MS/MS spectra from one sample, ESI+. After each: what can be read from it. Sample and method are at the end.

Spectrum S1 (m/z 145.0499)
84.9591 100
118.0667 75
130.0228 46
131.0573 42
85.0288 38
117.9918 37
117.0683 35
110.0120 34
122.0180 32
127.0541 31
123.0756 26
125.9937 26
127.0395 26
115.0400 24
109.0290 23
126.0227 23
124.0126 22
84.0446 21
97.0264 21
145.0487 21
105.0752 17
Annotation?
Ion formula probably C6H9O4+. Much of the strong signal is not assigned to this ion. Retention 1.8 min.

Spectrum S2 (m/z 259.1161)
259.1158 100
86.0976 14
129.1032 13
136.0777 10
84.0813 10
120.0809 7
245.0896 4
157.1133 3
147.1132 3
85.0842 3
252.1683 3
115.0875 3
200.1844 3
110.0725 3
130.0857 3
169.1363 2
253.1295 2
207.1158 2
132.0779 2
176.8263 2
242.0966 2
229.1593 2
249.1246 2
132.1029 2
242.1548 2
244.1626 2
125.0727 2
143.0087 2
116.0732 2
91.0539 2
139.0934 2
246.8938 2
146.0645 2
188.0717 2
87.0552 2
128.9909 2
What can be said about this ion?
Low-mass fragments fit 129.1032 C6H13N2O+, 120.0809 C8H10N+, 115.0875 C5H11N2O+, 91.0539 C7H7+, 87.0552 C3H7N2O+, 86.0976 C5H12N+, 84.0813 C5H10N+. No formula scored well. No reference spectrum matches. Retention 1.8 min.

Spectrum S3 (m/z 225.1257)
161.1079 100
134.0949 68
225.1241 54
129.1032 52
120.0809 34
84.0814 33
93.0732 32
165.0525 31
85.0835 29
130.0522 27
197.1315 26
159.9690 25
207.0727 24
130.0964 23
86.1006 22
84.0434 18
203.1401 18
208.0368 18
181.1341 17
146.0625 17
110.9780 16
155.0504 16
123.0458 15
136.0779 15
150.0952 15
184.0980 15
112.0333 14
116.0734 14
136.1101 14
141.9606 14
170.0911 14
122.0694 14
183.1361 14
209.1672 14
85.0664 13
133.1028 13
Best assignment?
Precursor loses CO to 197.1315. Low-mass fragments fit 129.1032 C6H13N2O+, 84.0814 C5H10N+. No formula scored well. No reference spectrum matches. Retention 1.9 min.

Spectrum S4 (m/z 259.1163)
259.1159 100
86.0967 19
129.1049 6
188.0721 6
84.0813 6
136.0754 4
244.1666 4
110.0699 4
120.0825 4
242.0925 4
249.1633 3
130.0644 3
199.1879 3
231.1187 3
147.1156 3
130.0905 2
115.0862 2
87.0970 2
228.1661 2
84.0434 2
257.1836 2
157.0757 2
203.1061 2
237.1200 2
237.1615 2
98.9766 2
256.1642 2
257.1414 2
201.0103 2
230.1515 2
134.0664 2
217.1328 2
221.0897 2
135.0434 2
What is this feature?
Low-mass fragments fit 115.0862 C5H11N2O+, 86.0967 C5H12N+, 84.0813 C5H10N+. No formula scored well. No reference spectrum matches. Retention 1.9 min.

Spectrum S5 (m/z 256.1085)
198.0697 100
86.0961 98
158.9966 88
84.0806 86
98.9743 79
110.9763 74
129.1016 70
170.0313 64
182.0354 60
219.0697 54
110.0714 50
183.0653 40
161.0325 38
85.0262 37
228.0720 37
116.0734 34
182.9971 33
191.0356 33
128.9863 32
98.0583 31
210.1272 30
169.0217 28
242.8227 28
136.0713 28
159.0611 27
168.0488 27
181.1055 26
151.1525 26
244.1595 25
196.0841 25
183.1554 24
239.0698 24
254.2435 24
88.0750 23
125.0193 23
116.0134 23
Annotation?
Ion formula probably C14H14N3O2+. Possibly formed in the source. Much of the strong signal is not assigned to this ion. Retention 1.9 min.

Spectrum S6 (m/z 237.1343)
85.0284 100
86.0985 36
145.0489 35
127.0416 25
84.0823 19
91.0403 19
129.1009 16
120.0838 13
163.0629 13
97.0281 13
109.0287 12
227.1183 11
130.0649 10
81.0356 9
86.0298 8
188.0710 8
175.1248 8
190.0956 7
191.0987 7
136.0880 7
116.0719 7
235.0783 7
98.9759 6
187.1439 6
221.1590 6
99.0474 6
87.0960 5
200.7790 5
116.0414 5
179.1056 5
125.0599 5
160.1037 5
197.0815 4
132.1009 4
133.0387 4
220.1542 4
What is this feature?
Low-mass fragments fit 130.0649 C9H8N+. No formula scored well. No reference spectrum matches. Retention 1.9 min.

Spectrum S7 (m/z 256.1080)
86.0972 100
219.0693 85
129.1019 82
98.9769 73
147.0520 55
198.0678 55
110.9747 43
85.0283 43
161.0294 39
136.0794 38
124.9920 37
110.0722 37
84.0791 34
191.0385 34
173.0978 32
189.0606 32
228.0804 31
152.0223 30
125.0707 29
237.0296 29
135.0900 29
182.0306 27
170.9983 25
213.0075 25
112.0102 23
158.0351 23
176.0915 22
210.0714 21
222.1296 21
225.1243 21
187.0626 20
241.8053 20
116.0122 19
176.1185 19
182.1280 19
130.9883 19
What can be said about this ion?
Ion formula probably C14H14N3O2+. Possibly formed in the source. Much of the strong signal is not assigned to this ion. Retention 1.9 min.

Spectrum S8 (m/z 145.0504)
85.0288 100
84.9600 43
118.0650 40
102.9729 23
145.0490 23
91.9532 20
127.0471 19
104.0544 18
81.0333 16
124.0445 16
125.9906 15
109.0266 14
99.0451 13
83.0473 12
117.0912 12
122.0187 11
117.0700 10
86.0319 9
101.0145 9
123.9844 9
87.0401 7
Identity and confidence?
Ion formula probably C6H9O4+. Much of the strong signal is not assigned to this ion. Retention 1.9 min.

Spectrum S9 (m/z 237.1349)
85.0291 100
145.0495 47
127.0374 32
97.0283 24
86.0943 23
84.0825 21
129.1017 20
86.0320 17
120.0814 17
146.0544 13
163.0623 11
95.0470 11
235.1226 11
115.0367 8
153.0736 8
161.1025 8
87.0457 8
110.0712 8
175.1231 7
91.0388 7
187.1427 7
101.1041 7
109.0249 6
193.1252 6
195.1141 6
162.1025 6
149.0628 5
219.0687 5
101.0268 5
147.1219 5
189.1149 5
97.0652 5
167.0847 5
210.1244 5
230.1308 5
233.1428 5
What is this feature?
Low-mass fragments fit 162.1025 C9H12N3+, 120.0814 C8H10N+, 110.0712 C5H8N3+, 91.0388 C3H7O3+. No formula scored well. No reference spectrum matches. Retention 1.9 min.

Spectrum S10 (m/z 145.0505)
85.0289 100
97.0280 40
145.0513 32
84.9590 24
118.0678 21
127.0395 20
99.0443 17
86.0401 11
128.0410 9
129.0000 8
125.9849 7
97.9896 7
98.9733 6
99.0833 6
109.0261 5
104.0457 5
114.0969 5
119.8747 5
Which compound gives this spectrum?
Composition C6H9O4+; not identified further. This scan alone may not settle the call. Confidence 0.98. Retention 1.9 min.
Assigned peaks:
- m/z 85.0289 C4H5O2+ (loss of C2H4O2)
- m/z 97.0280 C5H5O2+ (loss of CH4O2)
- m/z 99.0443 C5H7O2+ (loss of CH2O2)
- m/z 127.0395 C6H7O3+ (loss of H2O)
- m/z 145.0513 C6H9O4+ (precursor)

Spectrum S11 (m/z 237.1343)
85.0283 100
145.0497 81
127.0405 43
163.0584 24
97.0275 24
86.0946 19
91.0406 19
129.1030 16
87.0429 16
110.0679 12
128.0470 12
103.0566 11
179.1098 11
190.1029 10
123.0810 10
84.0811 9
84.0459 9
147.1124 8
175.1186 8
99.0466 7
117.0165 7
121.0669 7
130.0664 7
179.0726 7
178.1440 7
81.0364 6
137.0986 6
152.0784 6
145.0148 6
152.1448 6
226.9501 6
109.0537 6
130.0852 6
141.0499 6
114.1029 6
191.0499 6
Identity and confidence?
Low-mass fragments fit 147.1124 C6H15N2O2+, 130.0664 C9H8N+, 129.1030 C6H13N2O+, 84.0811 C5H10N+. No formula scored well. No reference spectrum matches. Retention 1.9 min.

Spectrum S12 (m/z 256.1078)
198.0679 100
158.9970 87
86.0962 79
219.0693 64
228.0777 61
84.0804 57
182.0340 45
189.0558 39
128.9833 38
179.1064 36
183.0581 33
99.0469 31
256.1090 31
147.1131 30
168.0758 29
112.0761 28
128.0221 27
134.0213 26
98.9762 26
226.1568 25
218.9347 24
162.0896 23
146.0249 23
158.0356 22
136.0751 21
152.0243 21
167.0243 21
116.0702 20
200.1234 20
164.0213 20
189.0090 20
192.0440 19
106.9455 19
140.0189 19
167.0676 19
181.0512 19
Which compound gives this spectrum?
Low-mass fragments fit 147.1131 C6H15N2O2+, 116.0702 C5H10NO2+, 86.0962 C5H12N+, 84.0804 C5H10N+. No formula scored well. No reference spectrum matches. Retention 1.9 min.

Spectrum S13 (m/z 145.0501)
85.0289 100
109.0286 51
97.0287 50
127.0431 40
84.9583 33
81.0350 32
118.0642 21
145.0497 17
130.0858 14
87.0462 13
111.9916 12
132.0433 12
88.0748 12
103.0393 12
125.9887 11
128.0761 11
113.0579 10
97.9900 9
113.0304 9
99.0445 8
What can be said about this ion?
Composition C6H9O4+; not identified further. This scan alone may not settle the call. Confidence 0.98. Retention 1.9 min.
Assigned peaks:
- m/z 85.0289 C4H5O2+ (loss of C2H4O2)
- m/z 97.0287 C5H5O2+ (loss of CH4O2)
- m/z 99.0445 C5H7O2+ (loss of CH2O2)
- m/z 103.0393 C4H7O3+ (loss of C2H2O)
- m/z 109.0286 C6H5O2+ (loss of 2 H2O)
- m/z 145.0497 C6H9O4+ (precursor)

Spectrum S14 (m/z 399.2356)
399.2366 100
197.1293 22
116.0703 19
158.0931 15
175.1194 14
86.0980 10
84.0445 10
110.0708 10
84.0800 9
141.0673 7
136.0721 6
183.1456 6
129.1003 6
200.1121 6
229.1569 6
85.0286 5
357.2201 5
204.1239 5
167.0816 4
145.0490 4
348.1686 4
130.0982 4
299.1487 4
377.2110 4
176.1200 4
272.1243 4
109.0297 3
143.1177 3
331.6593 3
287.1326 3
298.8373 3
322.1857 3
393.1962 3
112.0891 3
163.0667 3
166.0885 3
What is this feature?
Tentatively Pyroglutamylisoleucylarginine, CCC(C)C(NC(=O)C1CCC(=O)N1)C(=O)NC(CCCN=C(N)N)C(=O)O or a related isomer (C17H30N6O5, [M+H]+). Confidence 0.58. Retention 1.9 min.
Chance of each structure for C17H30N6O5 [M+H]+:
- 14% Pyroglutamylisoleucylarginine, CCC(C)C(NC(=O)C1CCC(=O)N1)C(=O)NC(CCCN=C(N)N)C(=O)O
- 12% CC(C)CC(NC(=O)C1CCC(=O)N1)C(=O)NC(CCCN=C(N)N)C(=O)O
- 74% something else
Assigned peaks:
- m/z 84.0445 C4H6NO+
- m/z 84.0800 C5H10N+
- m/z 85.0286 C4H5O2+
- m/z 110.0708 C5H8N3+
- m/z 116.0703 C5H10NO2+
- m/z 130.0982 C5H12N3O+
- m/z 136.0721 C3H10N3O3+
- m/z 143.1177 C7H15N2O+
- m/z 145.0490 C6H9O4+
- m/z 158.0931 C6H12N3O2+
- m/z 167.0816 C8H11N2O2+
- m/z 175.1194 C6H15N4O2+
- m/z 197.1293 C10H17N2O2+
- m/z 229.1569 C14H19N3+•
- m/z 272.1243 C11H18N3O5+
- m/z 299.1487 C13H21N3O5+•
- m/z 399.2366 C17H31N6O5+ (precursor)

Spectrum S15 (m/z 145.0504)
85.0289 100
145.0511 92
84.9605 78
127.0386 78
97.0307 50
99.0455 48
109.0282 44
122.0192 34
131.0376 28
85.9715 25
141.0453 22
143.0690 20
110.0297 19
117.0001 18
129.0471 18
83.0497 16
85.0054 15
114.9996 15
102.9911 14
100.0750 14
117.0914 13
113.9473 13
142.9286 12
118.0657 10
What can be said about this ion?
Composition C6H9O4+; not identified further. This scan alone may not settle the call. Much of the strong signal is not assigned to this ion. Retention 1.9 min.

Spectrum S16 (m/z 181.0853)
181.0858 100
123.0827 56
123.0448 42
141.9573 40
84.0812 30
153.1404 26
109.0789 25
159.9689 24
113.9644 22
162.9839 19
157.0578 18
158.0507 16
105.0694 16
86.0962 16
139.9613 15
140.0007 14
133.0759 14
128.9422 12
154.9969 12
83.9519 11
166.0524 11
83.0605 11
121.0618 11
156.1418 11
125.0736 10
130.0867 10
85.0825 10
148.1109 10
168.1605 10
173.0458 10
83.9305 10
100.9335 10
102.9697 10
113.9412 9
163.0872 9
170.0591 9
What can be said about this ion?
Low-mass fragments fit 133.0759 C8H9N2+, 123.0448 C7H7O2+, 105.0694 C8H9+. No formula scored well. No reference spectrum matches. Retention 1.9 min.

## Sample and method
Sample origin: Eggerthella lenta
MS platform: maXis
Preparation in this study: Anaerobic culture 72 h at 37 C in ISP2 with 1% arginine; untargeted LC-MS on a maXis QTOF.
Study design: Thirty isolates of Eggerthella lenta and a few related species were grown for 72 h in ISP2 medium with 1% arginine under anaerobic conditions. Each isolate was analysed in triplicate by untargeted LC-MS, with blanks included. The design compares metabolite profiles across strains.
Method: maXis
Time: 72 h
Strain: AB8n2
Medium: ISP2 with 1% arginine
Setting: anaerobic, 37 C
Data set: UCSF E lenta cultures of 30 isolates
